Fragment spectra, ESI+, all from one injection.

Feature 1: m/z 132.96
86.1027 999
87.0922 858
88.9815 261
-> Reads as inorganic or metal-containing ion. A better scan would help confirm this. Estimated probability 0.78. Elutes at 5.2 min.

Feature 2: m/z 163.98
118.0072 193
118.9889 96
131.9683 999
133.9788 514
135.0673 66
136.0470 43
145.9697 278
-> Reads as inorganic or metal-containing ion. A better scan would help confirm this. Estimated probability 0.78. Elutes at 5.2 min.

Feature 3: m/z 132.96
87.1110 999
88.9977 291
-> Reads as inorganic or metal-containing ion. A better scan would help confirm this. Estimated probability 0.78. Elutes at 5.2 min.

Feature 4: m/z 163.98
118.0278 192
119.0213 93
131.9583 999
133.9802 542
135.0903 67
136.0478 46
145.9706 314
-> Reads as inorganic or metal-containing ion. A better scan would help confirm this. Estimated probability 0.78. Elutes at 5.3 min.

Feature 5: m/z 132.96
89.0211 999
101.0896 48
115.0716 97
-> Reads as inorganic or metal-containing ion. A better scan would help confirm this. Estimated probability 0.78. Elutes at 5.3 min.

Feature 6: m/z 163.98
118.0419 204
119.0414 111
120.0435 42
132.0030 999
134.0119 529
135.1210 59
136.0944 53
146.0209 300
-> Reads as inorganic or metal-containing ion. A better scan would help confirm this. Estimated probability 0.78. Elutes at 5.3 min.

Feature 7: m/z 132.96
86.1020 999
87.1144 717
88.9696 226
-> Reads as inorganic or metal-containing ion. A better scan would help confirm this. Estimated probability 0.78. Elutes at 5.3 min.

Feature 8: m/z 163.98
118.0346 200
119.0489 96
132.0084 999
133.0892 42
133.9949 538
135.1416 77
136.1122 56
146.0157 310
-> Reads as inorganic or metal-containing ion. A better scan would help confirm this. Estimated probability 0.78. Elutes at 5.3 min.

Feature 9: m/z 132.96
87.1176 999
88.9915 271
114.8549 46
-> Reads as inorganic or metal-containing ion. A better scan would help confirm this. Estimated probability 0.78. Elutes at 5.3 min.

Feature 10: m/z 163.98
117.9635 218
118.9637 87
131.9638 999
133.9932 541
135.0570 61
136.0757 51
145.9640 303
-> Reads as inorganic or metal-containing ion. A better scan would help confirm this. Estimated probability 0.78. Elutes at 5.3 min.

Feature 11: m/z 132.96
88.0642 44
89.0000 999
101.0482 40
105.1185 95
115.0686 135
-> Reads as inorganic or metal-containing ion. A better scan would help confirm this. Estimated probability 0.78. Elutes at 5.3 min.

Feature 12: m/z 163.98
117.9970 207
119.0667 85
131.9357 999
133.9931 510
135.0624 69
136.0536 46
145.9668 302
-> Reads as inorganic or metal-containing ion. A better scan would help confirm this. Estimated probability 0.78. Elutes at 5.3 min.

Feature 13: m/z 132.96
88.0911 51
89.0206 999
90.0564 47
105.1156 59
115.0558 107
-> Reads as inorganic or metal-containing ion. A better scan would help confirm this. Estimated probability 0.78. Elutes at 5.3 min.

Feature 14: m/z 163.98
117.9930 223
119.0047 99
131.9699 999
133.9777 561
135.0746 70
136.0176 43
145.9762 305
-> Reads as inorganic or metal-containing ion. A better scan would help confirm this. Estimated probability 0.78. Elutes at 5.3 min.

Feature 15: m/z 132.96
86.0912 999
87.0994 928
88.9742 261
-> Reads as inorganic or metal-containing ion. A better scan would help confirm this. Estimated probability 0.78. Elutes at 5.3 min.

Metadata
Instrument: LTQ Orbitrap Velos (Thermo Scientific)
Run type: pooled QC
Title: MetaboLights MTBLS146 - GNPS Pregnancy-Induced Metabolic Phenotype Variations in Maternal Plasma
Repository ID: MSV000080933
